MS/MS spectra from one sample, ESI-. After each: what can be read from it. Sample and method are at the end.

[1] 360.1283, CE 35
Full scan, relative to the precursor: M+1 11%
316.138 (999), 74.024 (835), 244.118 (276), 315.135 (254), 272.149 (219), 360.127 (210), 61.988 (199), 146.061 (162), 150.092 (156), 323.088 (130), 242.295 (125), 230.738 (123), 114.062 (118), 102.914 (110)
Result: Ion formula probably C18H19N2O6-. The selected precursor is its M+1 isotope peak. Eluted at 8.6 min.

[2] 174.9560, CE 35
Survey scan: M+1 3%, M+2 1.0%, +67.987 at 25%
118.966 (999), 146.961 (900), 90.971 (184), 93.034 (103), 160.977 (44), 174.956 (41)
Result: Reads as calcium adduct ion (CaC3H3O6-). Estimated probability 0.89. Eluted at 8.6 min.

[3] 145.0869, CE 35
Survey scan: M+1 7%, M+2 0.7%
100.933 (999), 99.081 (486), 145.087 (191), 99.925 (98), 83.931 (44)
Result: Neutral losses: CH2O2 to 99.081. No formula scored well. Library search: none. Eluted at 8.5 min.

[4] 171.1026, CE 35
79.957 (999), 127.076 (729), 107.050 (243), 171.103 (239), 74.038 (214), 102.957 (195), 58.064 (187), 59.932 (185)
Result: Ion formula probably C9H15O3-. The spectrum may be mixed. Eluted at 8.6 min.

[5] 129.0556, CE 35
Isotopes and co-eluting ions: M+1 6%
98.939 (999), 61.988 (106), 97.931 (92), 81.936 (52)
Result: Ion formula probably C6H9O3-. A better scan would help confirm this. Much of the strong signal is not assigned to this ion. Eluted at 8.6 min.

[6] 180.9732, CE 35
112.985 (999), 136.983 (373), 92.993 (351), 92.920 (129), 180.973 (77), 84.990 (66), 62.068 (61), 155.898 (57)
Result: Likely Trifluoroacetic acid, O=C(O)C(F)(F)F (C2HF3O2, [M-H+HCOONa]-). Another ion of the same compound would help confirm this. Estimated probability 0.73. The spectrum may be mixed. Eluted at 8.6 min.
Peaks: 84.990 CF3O- (C2HNaO3 lost) | 112.985 C2F3O2- (CHNaO2 lost) | 136.983 C2HF3NaO2- (CO2 lost) | 180.973 precursor

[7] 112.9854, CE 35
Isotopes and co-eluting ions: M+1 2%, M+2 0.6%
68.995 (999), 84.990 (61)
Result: Ion formula probably C2F3O2-. Estimated probability 0.54. Eluted at 8.5 min.
Candidates for C2HF3O2 [M-H]-, with the chance of each: Trifluoroacetic acid, O=C(O)C(F)(F)F (0.49) | other (0.51)
Peaks: 68.995 CF3- (CO2 lost) | 84.990 CF3O- (CO lost)

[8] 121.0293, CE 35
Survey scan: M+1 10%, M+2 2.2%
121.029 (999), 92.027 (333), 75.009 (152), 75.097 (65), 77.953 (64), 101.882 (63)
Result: Ion formula probably C7H5O2-. Eluted at 8.6 min.

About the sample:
Species: Homo sapiens
Acquired on: Thermo Fusion Tribrid Orbitrap
Preparation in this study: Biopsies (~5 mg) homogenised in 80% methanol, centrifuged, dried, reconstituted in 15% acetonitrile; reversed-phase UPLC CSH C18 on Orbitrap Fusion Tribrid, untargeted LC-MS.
Treatment: none (non-IBD control)
Clinical group: non-IBD control
Material: colon biopsy
Sample: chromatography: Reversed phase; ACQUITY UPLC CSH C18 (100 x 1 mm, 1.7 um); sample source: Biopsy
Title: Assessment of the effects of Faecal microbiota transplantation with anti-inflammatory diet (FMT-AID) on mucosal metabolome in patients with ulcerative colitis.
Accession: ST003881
